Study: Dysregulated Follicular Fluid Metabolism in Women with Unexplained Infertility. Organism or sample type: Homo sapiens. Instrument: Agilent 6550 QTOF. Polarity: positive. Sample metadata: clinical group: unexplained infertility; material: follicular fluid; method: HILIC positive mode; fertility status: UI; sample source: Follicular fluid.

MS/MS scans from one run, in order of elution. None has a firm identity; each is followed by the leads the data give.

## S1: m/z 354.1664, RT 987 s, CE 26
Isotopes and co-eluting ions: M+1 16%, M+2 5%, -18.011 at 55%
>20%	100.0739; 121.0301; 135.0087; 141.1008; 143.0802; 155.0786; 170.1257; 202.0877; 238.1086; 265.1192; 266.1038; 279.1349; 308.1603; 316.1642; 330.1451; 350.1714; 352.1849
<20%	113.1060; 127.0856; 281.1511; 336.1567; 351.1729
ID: Mass differences fit H2O to 336.1567, CH2O2 to 308.1603, C2H5NO2 to 279.1349. Low-mass fragments fit 143.0802 C6H11N2O2+, 113.1060 C6H13N2+.

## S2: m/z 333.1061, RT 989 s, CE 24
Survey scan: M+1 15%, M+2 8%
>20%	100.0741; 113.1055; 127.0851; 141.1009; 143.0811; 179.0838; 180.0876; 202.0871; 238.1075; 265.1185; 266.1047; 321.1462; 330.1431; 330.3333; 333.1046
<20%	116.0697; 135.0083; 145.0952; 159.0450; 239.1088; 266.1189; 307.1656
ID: Low-mass fragments fit 145.0952 C6H13N2O2+, 116.0697 C5H10NO2+, 113.1055 C6H13N2+.

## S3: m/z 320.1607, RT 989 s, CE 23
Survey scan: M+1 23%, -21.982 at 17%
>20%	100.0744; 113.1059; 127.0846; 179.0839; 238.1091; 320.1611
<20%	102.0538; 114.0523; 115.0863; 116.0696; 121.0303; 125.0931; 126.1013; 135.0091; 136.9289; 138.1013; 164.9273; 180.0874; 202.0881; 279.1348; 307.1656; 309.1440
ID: Low-mass fragments fit 138.1013 C7H12N3+, 126.1013 C6H12N3+, 116.0696 C5H10NO2+, 115.0863 C5H11N2O+, 113.1059 C6H13N2+, 102.0538 C4H8NO2+.

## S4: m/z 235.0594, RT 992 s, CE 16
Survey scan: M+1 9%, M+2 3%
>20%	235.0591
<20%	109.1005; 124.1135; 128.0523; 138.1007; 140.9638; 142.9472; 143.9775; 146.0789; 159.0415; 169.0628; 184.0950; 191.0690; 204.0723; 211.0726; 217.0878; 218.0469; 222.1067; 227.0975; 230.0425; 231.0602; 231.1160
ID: Mass differences fit CO2 to 191.0690.

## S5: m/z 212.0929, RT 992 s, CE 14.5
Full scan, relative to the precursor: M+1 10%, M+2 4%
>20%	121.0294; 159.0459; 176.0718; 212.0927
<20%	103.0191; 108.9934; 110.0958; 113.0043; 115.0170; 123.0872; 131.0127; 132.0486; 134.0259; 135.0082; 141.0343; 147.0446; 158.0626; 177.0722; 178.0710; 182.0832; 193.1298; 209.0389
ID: Ranked ion formulas (unconfirmed): C7H18NO4S+ 0.60. If right, neutral C7H17NO4S, [M+H]+. If C7H18NO4S+: main product ions: 182.0832 C6H16NO3S+, 176.0718 C7H14NO2S+, 159.0459 C7H11O2S+, 158.0626 C7H12NOS+, 134.0259 C4H8NO2S+, 113.0043 C5H5OS+, 110.0958 C7H12N+. Mass differences fit 2 H2O to 176.0718, 3 H2O to 158.0626, C3H9NO2 to 121.0294.

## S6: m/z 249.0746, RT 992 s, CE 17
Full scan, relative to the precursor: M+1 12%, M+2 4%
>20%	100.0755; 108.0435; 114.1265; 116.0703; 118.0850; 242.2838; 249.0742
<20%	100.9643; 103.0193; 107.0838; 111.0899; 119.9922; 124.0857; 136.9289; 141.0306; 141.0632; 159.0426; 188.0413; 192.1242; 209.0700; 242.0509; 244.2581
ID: Low-mass fragments fit 124.0857 C6H10N3+, 118.0850 C5H12NO2+, 116.0703 C5H10NO2+, 111.0899 C6H11N2+, 107.0838 C8H11+, 100.0755 C5H10NO+.

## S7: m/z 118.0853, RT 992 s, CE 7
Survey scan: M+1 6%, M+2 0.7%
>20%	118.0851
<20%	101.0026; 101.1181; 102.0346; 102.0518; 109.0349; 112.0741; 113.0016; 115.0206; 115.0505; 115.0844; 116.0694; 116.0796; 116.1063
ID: Ion formula probably C5H12NO2+.

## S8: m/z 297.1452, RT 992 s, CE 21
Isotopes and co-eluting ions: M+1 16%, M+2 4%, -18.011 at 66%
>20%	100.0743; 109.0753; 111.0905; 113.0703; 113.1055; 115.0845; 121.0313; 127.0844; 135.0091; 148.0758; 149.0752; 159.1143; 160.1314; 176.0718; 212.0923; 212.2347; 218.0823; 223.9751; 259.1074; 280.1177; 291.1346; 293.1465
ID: Ranked ion formulas (unconfirmed): C11H25N2O5S+ 0.39. Mass differences fit NH3 to 280.1177. Low-mass fragments fit 113.1055 C6H13N2+, 113.0703 C5H9N2O+, 111.0905 C6H11N2+, 109.0753 C6H9N2+.

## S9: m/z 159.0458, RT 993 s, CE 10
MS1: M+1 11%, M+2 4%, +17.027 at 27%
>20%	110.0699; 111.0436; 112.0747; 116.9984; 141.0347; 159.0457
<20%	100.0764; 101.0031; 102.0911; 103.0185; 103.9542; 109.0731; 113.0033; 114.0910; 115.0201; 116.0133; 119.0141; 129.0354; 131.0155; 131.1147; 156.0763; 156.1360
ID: Mass differences fit H2O to 141.0347, C2H4 to 131.0155, C3H6 to 116.9984, CH4S to 111.0436. Low-mass fragments fit 111.0436 C6H7O2+, 110.0699 C5H8N3+. Possible markers: 110.0699 (histidine immonium).

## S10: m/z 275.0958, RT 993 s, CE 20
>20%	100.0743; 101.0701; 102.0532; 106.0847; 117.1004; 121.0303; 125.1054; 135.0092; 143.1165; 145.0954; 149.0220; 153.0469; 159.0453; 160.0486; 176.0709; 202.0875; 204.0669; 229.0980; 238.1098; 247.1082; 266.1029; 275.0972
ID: Low-mass fragments fit 145.0954 C6H13N2O2+, 117.1004 C5H13N2O+, 106.0847 C4H12NO2+, 102.0532 C4H8NO2+, 101.0701 C4H9N2O+.

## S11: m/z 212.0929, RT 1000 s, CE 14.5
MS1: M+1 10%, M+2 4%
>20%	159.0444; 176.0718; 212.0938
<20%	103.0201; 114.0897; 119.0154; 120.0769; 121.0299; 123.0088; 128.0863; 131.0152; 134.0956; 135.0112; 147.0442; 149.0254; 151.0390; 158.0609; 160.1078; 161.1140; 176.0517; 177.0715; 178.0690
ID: Mass differences fit 2 H2O to 176.0718, 3 H2O to 158.0609, C3H9NO2 to 121.0299. Low-mass fragments fit 134.0956 C9H12N+.

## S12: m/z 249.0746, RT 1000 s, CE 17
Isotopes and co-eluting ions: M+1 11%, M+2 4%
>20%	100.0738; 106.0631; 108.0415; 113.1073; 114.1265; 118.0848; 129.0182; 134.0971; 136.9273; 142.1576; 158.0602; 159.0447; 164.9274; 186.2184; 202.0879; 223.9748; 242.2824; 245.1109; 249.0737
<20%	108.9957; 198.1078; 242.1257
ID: Low-mass fragments fit 118.0848 C5H12NO2+, 113.1073 C6H13N2+.

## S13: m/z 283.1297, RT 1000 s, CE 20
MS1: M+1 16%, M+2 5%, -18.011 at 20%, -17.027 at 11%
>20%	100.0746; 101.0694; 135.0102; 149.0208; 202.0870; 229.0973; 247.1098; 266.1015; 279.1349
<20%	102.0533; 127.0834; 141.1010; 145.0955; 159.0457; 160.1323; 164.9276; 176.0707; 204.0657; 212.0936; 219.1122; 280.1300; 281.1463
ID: Likely metal adduct ion.

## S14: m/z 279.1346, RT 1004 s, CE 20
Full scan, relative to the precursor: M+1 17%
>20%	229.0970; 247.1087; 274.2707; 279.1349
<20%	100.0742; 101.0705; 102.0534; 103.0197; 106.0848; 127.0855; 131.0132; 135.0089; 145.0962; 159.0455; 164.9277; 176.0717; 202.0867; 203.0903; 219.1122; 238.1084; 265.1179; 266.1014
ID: Mass differences fit CH4O to 247.1087. Low-mass fragments fit 106.0848 C4H12NO2+, 102.0534 C4H8NO2+, 101.0705 C4H9N2O+.

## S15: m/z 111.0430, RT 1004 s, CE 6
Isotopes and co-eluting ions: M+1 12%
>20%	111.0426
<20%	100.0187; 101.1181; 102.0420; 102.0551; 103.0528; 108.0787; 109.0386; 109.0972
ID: Ion formula probably C6H7O2+. May be an in-source fragment.
